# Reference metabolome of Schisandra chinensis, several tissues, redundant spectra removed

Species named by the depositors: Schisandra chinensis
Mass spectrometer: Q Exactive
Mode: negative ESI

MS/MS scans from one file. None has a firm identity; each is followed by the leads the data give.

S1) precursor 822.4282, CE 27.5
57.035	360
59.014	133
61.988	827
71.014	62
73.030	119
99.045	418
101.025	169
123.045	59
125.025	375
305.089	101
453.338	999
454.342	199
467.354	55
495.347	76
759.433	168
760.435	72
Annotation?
Small ions: 125.025 C6H5O3-, 123.045 C7H7O2-, 101.025 C4H5O3-, 99.045 C5H7O2-, 73.030 C3H5O2-, 71.014 C3H3O2-, 59.014 C2H3O2-, 57.035 C3H5O-.

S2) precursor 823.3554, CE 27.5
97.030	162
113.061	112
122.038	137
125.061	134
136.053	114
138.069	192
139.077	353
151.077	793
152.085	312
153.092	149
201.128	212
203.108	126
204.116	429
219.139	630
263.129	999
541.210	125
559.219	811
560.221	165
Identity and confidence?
Small ions: 153.092 C9H13O2-, 151.077 C9H11O2-, 139.077 C8H11O2-, 125.061 C7H9O2-, 113.061 C6H9O2-, 97.030 C5H5O2-.

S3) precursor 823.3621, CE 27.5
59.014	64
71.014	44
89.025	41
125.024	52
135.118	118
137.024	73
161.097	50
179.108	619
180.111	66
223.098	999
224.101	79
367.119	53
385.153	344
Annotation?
Small ions: 135.118 C10H15-, 125.024 C6H5O3-, 59.014 C2H3O2-.
